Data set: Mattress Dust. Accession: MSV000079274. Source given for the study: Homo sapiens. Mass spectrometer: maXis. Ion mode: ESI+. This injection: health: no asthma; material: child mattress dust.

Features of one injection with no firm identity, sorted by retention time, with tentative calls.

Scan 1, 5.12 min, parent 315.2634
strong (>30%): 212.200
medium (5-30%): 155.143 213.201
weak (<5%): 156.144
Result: [M+H]+ of C17H34N2O3; best candidate, uncertain: 2-[3-(decanoylamino)propyl-dimethylazaniumyl]acetate, CCCCCCCCCC(=O)NCCC[N+](C)(C)CC(=O)[O-].
Annotated peaks: 155.143 C10H19O+; 212.200 C13H26NO+
Candidates for C17H34N2O3 [M+H]+, with the chance of each: 2-[3-(decanoylamino)propyl-dimethylazaniumyl]acetate, CCCCCCCCCC(=O)NCCC[N+](C)(C)CC(=O)[O-]: 0.54; other: 0.46

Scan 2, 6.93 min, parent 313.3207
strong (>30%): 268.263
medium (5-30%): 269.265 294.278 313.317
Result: Ion C19H41N2O+, likely [M+H]+ of C19H40N2O; structure open.
Annotated peaks: 268.263 C17H34NO+ loss of C2H7N
Candidates for C19H40N2O [M+H]+, with the chance of each: N-[3-(dimethylamino)propyl]tetradecanamide, CCCCCCCCCCCCCC(=O)NCCCN(C)C: 0.42; N-[2-(dimethylamino)ethyl]pentadecanamide, CCCCCCCCCCCCCCC(=O)NCCN(C)C: 0.15; N-[2-(dimethylamino)ethyl]-N-methyltetradecanamide, CCCCCCCCCCCCCC(=O)N(C)CCN(C)C: 0.04; N-[3-(dimethylamino)propyl]-2-hexyloctanamide, CCCCCCC(CCCCCC)C(=O)NCCCN(C)C: 0.04; other: 0.35

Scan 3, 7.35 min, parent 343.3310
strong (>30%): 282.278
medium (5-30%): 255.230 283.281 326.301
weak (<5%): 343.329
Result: Ion C20H43N2O2+, likely [M+H]+ of C20H42N2O2; structure open.
Annotated peaks: 255.230 C16H31O2+ loss of C4H12N2; 282.278 C18H36NO+ loss of C2H7NO; 326.301 C20H40NO2+ loss of NH3; 343.329 C20H43N2O2+ precursor
Candidates for C20H42N2O2 [M+H]+, with the chance of each: N-[2-(2-hydroxyethylamino)ethyl]hexadecanamide, CCCCCCCCCCCCCCCC(=O)NCCNCCO: 0.30; CCCCCCCCCCCCCCCC(=O)N(CCN)CCO (in silico): 0.09; other: 0.61

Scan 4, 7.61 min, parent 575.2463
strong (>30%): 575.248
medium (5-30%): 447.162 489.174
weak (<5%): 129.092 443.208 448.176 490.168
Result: Mass differences fit C5H8O4 to 443.208. Tentative formulas, best first: C30H39O11+, score 0.22. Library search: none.

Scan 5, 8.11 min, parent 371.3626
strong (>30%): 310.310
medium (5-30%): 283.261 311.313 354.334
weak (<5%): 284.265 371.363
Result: Ion C22H47N2O2+, likely [M+H]+ of C22H46N2O2; structure open.
Annotated peaks: 283.261 C18H35O2+ loss of C4H12N2; 310.310 C20H40NO+ loss of C2H7NO; 354.334 C22H44NO2+ loss of NH3; 371.363 C22H47N2O2+ precursor
Candidates for C22H46N2O2 [M+H]+, with the chance of each: N-[2-(2-hydroxyethylamino)ethyl]octadecanamide, CCCCCCCCCCCCCCCCCC(=O)NCCNCCO: 0.30; N-(2-aminoethyl)-N-(2-hydroxyethyl)octadecanamide, CCCCCCCCCCCCCCCCCC(=O)N(CCN)CCO: 0.03; other: 0.67

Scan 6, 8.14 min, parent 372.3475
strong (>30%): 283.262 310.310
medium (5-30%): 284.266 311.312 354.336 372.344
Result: Ion C22H46NO3+, likely [M+H]+ of C22H45NO3; structure open.
Annotated peaks: 283.262 C18H35O2+ loss of C4H11NO; 310.310 C20H40NO+ loss of C2H6O2; 354.336 C22H44NO2+ loss of H2O; 372.344 C22H46NO3+ precursor
Candidates for C22H46NO3 [M]+, with the chance of each: 2-hexadecanoyloxyethyl-(2-hydroxyethyl)-dimethylazanium, CCCCCCCCCCCCCCCC(=O)OCC[N+](C)(C)CCO: 0.11; other: 0.89

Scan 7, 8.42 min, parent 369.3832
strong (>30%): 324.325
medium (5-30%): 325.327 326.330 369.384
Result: [M+H]+ of C23H48N2O; probably Stearamidopropyl dimethylamine, CCCCCCCCCCCCCCCCCC(=O)NCCCN(C)C or a near isomer.
Annotated peaks: 324.325 C21H42NO+ loss of C2H7N; 369.384 C23H49N2O+ precursor
Candidates for C23H48N2O [M+H]+, with the chance of each: Stearamidopropyl dimethylamine, CCCCCCCCCCCCCCCCCC(=O)NCCCN(C)C: 0.80; other: 0.20

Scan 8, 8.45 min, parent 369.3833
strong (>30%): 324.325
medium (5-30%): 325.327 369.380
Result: [M+H]+ of C23H48N2O; probably Stearamidopropyl dimethylamine, CCCCCCCCCCCCCCCCCC(=O)NCCCN(C)C or a near isomer. Likely class: Fatty Acyls.
Annotated peaks: 324.325 C21H42NO+ loss of C2H7N; 369.380 C23H49N2O+ precursor
Candidates for C23H48N2O [M+H]+, with the chance of each: Stearamidopropyl dimethylamine, CCCCCCCCCCCCCCCCCC(=O)NCCCN(C)C: 0.80; other: 0.20

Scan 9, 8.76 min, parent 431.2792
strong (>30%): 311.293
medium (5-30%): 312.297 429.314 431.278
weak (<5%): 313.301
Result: The ion is C26H39O5+. A better scan would help confirm this.

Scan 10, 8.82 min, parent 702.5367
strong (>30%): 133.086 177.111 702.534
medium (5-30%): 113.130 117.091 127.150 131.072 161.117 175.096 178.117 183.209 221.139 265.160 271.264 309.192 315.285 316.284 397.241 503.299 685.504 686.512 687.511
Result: Ion C35H76NO12+, likely [M+NH4]+ of C35H72O12; structure open. Likely class: Organooxygen compounds.
Annotated peaks: 117.091 C6H13O2+; 127.150 C9H19+; 131.072 C6H11O3+; 133.086 C6H13O3+; 161.117 C8H17O3+; 175.096 C8H15O4+; 183.209 C13H27+; 221.139 C10H21O5+; 265.160 C19H21O+; 271.264 C17H35O2+; 309.192 C14H29O7+; 316.284 C18H38NO3+; 685.504 C35H73O12+ loss of NH3; 686.512 C34H72NO12+ loss of CH4; 702.534 C35H76NO12+ precursor
Candidates for C35H72O12 [M+NH4]+, with the chance of each: CCCCCCCCCCCCCOCCOCCOCCOCCOCCOCCOCCOCCOCCOCCOCCO: 0.32; CC(C)CCCCCCCCCCOCCOCCOCCOCCOCCOCCOCCOCCOCCOCCOCCO: 0.04; other: 0.64

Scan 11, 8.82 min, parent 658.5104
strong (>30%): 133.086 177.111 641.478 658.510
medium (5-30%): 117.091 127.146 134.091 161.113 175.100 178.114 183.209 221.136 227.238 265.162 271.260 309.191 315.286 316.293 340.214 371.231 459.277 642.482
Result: [M+NH4]+ of C33H68O11; a weak lead is C13-Alcohol-10-ethoxylate, CCCCCCCCCCCCCOCCOCCOCCOCCOCCOCCOCCOCCOCCOCCO or something close to it.
Annotated peaks: 117.091 C6H13O2+; 127.146 C9H19+; 133.086 C6H13O3+; 183.209 C13H27+; 221.136 C10H21O5+; 227.238 C15H31O+; 265.162 C12H25O6+; 271.260 C17H35O2+; 309.191 C14H29O7+; 315.286 C19H39O3+; 340.214 C18H30NO5+; 371.231 C16H35O9+; 459.277 C20H43O11+; 641.478 C33H69O11+ loss of NH3; 658.510 C33H72NO11+ precursor
Candidates for C33H68O11 [M+NH4]+, with the chance of each: C13-Alcohol-10-ethoxylate, CCCCCCCCCCCCCOCCOCCOCCOCCOCCOCCOCCOCCOCCOCCO: 0.41; CC(C)CCCCCCCCCCOCCOCCOCCOCCOCCOCCOCCOCCOCCOCCO: 0.04; other: 0.55

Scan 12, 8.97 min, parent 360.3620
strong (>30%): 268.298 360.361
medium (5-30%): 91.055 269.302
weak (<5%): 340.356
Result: [M]+ of C25H46N; a weak lead is Cetalkonium, CCCCCCCCCCCCCCCC[N+](C)(C)Cc1ccccc1 or something close to it. Likely class: Benzene and substituted derivatives. A better scan would help confirm this.
Annotated peaks: 91.055 C7H7+; 268.298 C18H38N+ loss of C7H8; 360.361 C25H46N+ precursor
Candidates, with the chance of each: Cetalkonium, CCCCCCCCCCCCCCCC[N+](C)(C)Cc1ccccc1 as [M]+: 0.59; benzyl-diethyl-tetradecylazanium, CCCCCCCCCCCCCC[N+](CC)(CC)Cc1ccccc1 as [M]+: 0.04; N-benzyloctadecan-1-amine, CCCCCCCCCCCCCCCCCCNCc1ccccc1 as [M+H]+: 0.03; other: 0.34

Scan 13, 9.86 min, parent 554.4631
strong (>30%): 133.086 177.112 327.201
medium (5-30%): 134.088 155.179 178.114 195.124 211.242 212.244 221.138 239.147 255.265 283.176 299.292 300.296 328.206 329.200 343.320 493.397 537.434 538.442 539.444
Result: [M+NH4]+ of C29H60O8; a weak lead is CCCCCCCCCCCCCCCOCCOCCOCCOCCOCCOCCOCCO or something close to it.
Annotated peaks: 155.179 C11H23+; 195.124 C8H19O5+; 211.242 C15H31+; 239.147 C10H23O6+; 255.265 C17H35O+; 283.176 C12H27O7+; 299.292 C19H39O2+; 327.201 C14H31O8+; 537.434 C29H61O8+ loss of NH3
Candidates for C29H60O8 [M+NH4]+, with the chance of each: CCCCCCCCCCCCCCCOCCOCCOCCOCCOCCOCCOCCO: 0.54; other: 0.46

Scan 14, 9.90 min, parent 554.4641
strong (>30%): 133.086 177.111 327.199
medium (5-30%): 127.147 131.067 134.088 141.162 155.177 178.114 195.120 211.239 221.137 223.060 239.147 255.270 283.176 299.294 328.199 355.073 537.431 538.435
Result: [M+NH4]+ of C29H60O8; a weak lead is CCCCCCCCCCCCCCCOCCOCCOCCOCCOCCOCCOCCO or something close to it.
Annotated peaks: 127.147 C9H19+; 141.162 C10H21+; 195.120 C8H19O5+; 239.147 C10H23O6+; 255.270 C17H35O+; 283.176 C12H27O7+; 299.294 C19H39O2+; 327.199 C14H31O8+; 537.431 C29H61O8+ loss of NH3; 538.435 C28H60NO8+ loss of CH4
Candidates for C29H60O8 [M+NH4]+, with the chance of each: CCCCCCCCCCCCCCCOCCOCCOCCOCCOCCOCCOCCO: 0.55; other: 0.45

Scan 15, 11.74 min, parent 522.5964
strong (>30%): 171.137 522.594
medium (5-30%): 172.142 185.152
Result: Best ion formula, uncertain: C36H76N+.

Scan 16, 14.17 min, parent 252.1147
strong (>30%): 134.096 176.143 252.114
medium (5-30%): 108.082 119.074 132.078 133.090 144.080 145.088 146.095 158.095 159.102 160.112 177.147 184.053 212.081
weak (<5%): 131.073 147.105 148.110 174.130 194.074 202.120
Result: By mass alone: 108.082 C7H10N+. Tentative formulas, best first: C14H19ClNO+, score 0.33. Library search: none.

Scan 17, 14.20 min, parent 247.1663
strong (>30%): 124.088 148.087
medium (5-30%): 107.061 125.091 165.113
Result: Best ion formula, uncertain: C12H19N6+.
Annotated peaks: 107.061 C6H7N2+; 124.088 C6H10N3+; 148.087 C8H10N3+ loss of C4H9N3; 165.113 C8H13N4+ loss of C4H6N2
